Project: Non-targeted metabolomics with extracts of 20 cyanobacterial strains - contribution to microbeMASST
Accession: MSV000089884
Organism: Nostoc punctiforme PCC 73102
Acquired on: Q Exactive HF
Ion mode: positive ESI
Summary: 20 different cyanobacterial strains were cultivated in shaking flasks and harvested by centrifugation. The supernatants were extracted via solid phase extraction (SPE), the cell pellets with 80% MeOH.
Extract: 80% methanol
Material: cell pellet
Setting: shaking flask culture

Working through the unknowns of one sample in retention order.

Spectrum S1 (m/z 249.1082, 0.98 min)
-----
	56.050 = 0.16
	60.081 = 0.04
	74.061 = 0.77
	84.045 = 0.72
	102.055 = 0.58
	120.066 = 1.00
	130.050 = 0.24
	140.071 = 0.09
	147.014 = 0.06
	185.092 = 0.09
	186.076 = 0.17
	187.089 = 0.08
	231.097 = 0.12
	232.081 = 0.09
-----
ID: Likely gamma-glutamylthreonine, CC(O)C(NC(=O)CCC(N)C(=O)O)C(=O)O (C9H16N2O6, [M+H]+). (p = 0.77).
Structure candidates for C9H16N2O6 [M+H]+, most likely first: gamma-glutamylthreonine, CC(O)C(NC(=O)CCC(N)C(=O)O)C(=O)O: 0.77; not listed: 0.23
Fragment ions: 232.081 C9H14NO6+; 231.097 C9H15N2O5+; 186.076 C8H12NO4+; 185.092 C8H13N2O3+; 140.071 C7H10NO2+; 130.050 C5H8NO3+; 120.066 C4H10NO3+; 102.055 C4H8NO2+; 84.045 C4H6NO+; 74.061 C3H8NO+; 60.081 C3H10N+; 56.050 C3H6N+

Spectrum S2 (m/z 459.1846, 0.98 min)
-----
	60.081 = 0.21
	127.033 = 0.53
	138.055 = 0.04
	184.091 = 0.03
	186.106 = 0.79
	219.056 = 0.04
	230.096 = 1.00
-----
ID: Tentative composition C18H31N6O4S2+. (p = 0.57).
Fragment ions: 230.096 C9H16N3O2S+; 186.106 C8H16N3S+; 138.055 C7H8NO2+; 127.033 C5H7N2S+; 60.081 C3H10N+

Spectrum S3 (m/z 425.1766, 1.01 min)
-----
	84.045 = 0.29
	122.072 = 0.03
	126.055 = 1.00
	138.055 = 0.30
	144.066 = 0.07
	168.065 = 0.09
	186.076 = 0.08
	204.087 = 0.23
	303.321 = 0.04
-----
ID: [M+H]+ of C16H28N2O11; a weak lead is NAGOS-2, CC(=O)NC1C(O)OC(CO)C(OC2OC(CO)C(O)C(O)C2NC(C)=O)C1O or something close to it. (p = 0.53).
Structure candidates for C16H28N2O11 [M+H]+, most likely first: NAGOS-2, CC(=O)NC1C(O)OC(CO)C(OC2OC(CO)C(O)C(O)C2NC(C)=O)C1O: 0.35; GlcpNAc-(1->3)-GalpNAc, CC(=O)NC1C(OC2C(O)C(CO)OC(O)C2NC(C)=O)OC(CO)C(O)C1O: 0.20; CC(=O)NC1C(O)OC(COC2OC(CO)C(O)C(O)C2NC(C)=O)C(O)C1O: 0.05; alpha-GalpNAc-(1->3)-GalfNAc, CC(=O)NC1C(OC2C(NC(C)=O)C(O)OC2C(O)CO)OC(CO)C(O)C1O: 0.04; not listed: 0.36
Fragment ions: 204.087 C8H14NO5+; 186.076 C8H12NO4+; 168.065 C8H10NO3+; 144.066 C6H10NO3+; 138.055 C7H8NO2+; 126.055 C6H8NO2+; 84.045 C4H6NO+

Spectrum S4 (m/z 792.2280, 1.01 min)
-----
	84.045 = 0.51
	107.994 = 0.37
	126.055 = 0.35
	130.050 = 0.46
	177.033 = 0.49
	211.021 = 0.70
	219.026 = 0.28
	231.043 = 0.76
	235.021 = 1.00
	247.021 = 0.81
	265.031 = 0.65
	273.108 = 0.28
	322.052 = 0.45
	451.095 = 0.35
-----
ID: Small ions: 130.050 C5H8NO3+, 126.055 C6H8NO2+, 84.045 C4H6NO+. Often a marker: 84.045 (glutamate or glutamine fragment); isomers are possible.

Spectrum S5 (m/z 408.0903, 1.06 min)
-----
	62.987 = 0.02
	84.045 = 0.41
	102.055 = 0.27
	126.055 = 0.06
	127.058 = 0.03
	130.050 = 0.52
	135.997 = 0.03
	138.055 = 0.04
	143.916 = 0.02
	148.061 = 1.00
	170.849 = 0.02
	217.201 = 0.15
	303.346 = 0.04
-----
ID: Tentative formulas, best first: C16H19NNaO10+ (61% of fragment height); C22H18NO5S+ (61% of fragment height); C11H23NO13P+ (61% of fragment height). If right, neutral C16H19NO10, [M+Na]+. If C16H19NNaO10+: assigned ions: 148.061 C5H10NO4+, 130.050 C5H8NO3+, 126.055 C6H8NO2+, 102.055 C4H8NO2+, 84.045 C4H6NO+.

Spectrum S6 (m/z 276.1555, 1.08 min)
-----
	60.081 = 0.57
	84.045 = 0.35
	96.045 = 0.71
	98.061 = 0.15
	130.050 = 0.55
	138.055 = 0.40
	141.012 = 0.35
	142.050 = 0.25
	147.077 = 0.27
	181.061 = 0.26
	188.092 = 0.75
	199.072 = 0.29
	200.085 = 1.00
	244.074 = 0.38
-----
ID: Tentative composition C11H22N3O5+. This spectrum alone may not be enough to confirm it. (p = 0.59).
Fragment ions: 199.072 C8H11N2O4+; 188.092 C8H14NO4+; 181.061 C8H9N2O3+; 147.077 C5H11N2O3+; 142.050 C6H8NO3+; 138.055 C7H8NO2+; 130.050 C5H8NO3+; 98.061 C5H8NO+; 96.045 C5H6NO+; 84.045 C4H6NO+; 60.081 C3H10N+

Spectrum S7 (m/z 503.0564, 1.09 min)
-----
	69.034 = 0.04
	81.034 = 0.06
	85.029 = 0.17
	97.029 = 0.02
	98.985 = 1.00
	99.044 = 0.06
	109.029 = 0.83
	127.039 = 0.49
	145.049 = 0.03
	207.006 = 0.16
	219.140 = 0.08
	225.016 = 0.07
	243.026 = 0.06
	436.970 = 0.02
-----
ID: [M+H]+ of C12H24O17P2; a weak lead is O=P(O)(O)OCC1OC(OC2C(COP(=O)(O)O)OC(O)C(O)C2O)C(O)C(O)C1O or something close to it. (p = 0.50).
Structure candidates for C12H24O17P2 [M+H]+, most likely first: O=P(O)(O)OCC1OC(OC2C(COP(=O)(O)O)OC(O)C(O)C2O)C(O)C(O)C1O: 0.18; O=P(O)(O)OCC1OC(OC2OC(COP(=O)(O)O)C(O)C(O)C2O)C(O)C(O)C1O: 0.10; O=P(O)(O)OCC1OC(OP(=O)(O)OCC2OC(O)C(O)C(O)C2O)C(O)C(O)C1O: 0.09; O=C(COP(=O)(O)OCC(=O)C(O)C(O)C(O)COP(=O)(O)O)C(O)C(O)C(O)CO: 0.09; O=P(O)(O)OC1C(O)C(O)C(O)C(O)C1OC1C(O)C(O)C(O)C(O)C1OP(=O)(O)O: 0.05; not listed: 0.49
Fragment ions: 243.026 C6H12O8P+; 225.016 C6H10O7P+; 207.006 C6H8O6P+; 127.039 C6H7O3+; 109.029 C6H5O2+; 99.044 C5H7O2+; 98.985 H4O4P+; 85.029 C4H5O2+; 81.034 C5H5O+

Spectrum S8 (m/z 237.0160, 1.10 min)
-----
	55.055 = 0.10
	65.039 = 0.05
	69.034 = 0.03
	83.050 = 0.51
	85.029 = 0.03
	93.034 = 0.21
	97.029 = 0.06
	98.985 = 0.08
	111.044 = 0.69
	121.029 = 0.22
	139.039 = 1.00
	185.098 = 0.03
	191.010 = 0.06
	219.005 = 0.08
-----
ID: C7H10O7P+; most likely C7H9O7P as [M+H]+. No structure assigned. (p = 0.77).
Fragment ions: 219.005 C7H8O6P+; 191.010 C6H8O5P+; 139.039 C7H7O3+; 121.029 C7H5O2+; 111.044 C6H7O2+; 98.985 H4O4P+; 97.029 C5H5O2+; 93.034 C6H5O+; 83.050 C5H7O+; 65.039 C5H5+; 55.055 C4H7+

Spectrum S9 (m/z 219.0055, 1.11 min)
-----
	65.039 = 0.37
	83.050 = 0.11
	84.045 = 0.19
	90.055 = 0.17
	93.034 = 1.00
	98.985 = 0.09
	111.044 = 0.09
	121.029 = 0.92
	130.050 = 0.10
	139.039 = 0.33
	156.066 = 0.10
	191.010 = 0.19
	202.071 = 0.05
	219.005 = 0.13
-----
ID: Tentative composition C7H8O6P+. (p = 0.83).
Fragment ions: 219.005 C7H8O6P+ precursor; 191.010 C6H8O5P+; 139.039 C7H7O3+; 121.029 C7H5O2+; 111.044 C6H7O2+; 98.985 H4O4P+; 93.034 C6H5O+; 83.050 C5H7O+; 65.039 C5H5+

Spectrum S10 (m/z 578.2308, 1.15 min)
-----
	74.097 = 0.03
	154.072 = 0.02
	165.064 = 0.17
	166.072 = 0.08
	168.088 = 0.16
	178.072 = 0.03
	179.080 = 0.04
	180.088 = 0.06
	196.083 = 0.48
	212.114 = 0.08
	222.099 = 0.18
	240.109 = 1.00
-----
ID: Small ions: 168.088 C6H10N5O+, 166.072 C6H8N5O+.

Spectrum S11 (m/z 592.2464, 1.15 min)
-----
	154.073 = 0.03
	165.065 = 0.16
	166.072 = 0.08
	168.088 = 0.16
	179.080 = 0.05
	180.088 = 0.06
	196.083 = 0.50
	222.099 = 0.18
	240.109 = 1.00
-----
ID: Small ions: 168.088 C6H10N5O+, 166.072 C6H8N5O+.

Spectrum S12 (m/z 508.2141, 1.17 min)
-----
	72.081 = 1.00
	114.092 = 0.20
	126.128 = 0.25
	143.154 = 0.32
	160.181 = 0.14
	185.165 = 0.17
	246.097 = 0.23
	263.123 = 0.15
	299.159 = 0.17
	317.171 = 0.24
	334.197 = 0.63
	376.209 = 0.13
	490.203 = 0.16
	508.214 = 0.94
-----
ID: Small ions: 160.181 C8H22N3+, 143.154 C8H19N2+, 126.128 C8H16N+, 114.092 C6H12NO+, 72.081 C4H10N+.

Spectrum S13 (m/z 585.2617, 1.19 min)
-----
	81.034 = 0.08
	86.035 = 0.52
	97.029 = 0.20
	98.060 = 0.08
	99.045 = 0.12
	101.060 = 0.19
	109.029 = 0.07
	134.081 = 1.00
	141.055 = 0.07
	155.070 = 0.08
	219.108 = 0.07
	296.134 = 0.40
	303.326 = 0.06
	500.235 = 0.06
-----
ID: Small ions: 155.070 C8H11O3+, 141.055 C7H9O3+, 134.081 C5H12NO3+, 109.029 C6H5O2+, 101.060 C5H9O2+, 99.045 C5H7O2+, 98.060 C5H8NO+, 97.029 C5H5O2+, 81.034 C5H5O+. Tentative formulas, best first: C22H41N4O14+ (90% of fragment height).

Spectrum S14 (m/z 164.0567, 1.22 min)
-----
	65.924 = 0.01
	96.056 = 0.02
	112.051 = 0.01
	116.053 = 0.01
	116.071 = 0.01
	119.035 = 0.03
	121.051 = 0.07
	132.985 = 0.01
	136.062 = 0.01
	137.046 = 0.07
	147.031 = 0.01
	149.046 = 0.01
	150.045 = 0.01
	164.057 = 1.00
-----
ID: Likely Pterin, Nc1nc(O)c2nccnc2n1 (C6H5N5O, [M+H]+). (p = 0.81).
Structure candidates for C6H5N5O [M+H]+, most likely first: Pterin, Nc1nc(O)c2nccnc2n1: 0.81; not listed: 0.19
Fragment ions: 164.057 C6H6N5O+ precursor; 137.046 C5H5N4O+; 136.062 C5H6N5+; 121.051 C5H5N4+; 119.035 C5H3N4+; 96.056 C4H6N3+

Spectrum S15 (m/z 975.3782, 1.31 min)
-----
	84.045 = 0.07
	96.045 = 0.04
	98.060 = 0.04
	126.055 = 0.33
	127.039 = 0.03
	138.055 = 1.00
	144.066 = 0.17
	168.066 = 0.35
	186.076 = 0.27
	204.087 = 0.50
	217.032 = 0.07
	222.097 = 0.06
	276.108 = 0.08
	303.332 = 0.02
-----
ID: [M+H]+ of C38H62N4O25; a weak lead is CC(=O)NC1C(O)OC(CO)C(OC2OC(CO)C(OC3OC(CO)C(OC4OC(CO)C(O)C(OC(C)C(=O)O)C4NC(C)=O)C(O)C3NC(C)=O)C(OC(C)C(=O)O)C2NC(C)=O)C1O or something close to it. (p = 0.51).
Structure candidates for C38H62N4O25 [M+H]+, most likely first: CC(=O)NC1C(O)OC(CO)C(OC2OC(CO)C(OC3OC(CO)C(OC4OC(CO)C(O)C(OC(C)C(=O)O)C4NC(C)=O)C(O)C3NC(C)=O)C(OC(C)C(=O)O)C2NC(C)=O)C1O: 0.31; opyranose, CC(=O)NC1C(OC2C(CO)OC(OC3C(CO)OC(OC4C(CO)OC(O)C(NC(C)=O)C4OC(C)C(=O)O)C(NC(C)=O)C3O)C(NC(C)=O)C2OC(C)C(=O)O)OC(CO)C(O)C1O: 0.20; CC(=O)NC1C(O)OC(CO)C(OC2OC(CO)C(OC3OC(CO)C(OC4OC(CO)C(O)C(OC(=O)C(C)O)C4NC(C)=O)C(O)C3NC(C)=O)C(OC(=O)C(C)O)C2NC(C)=O)C1O: 0.09; not listed: 0.40
Fragment ions: 276.108 C11H18NO7+; 222.097 C8H16NO6+; 204.087 C8H14NO5+; 186.076 C8H12NO4+; 168.066 C8H10NO3+; 144.066 C6H10NO3+; 138.055 C7H8NO2+; 126.055 C6H8NO2+; 98.060 C5H8NO+; 96.045 C5H6NO+; 84.045 C4H6NO+
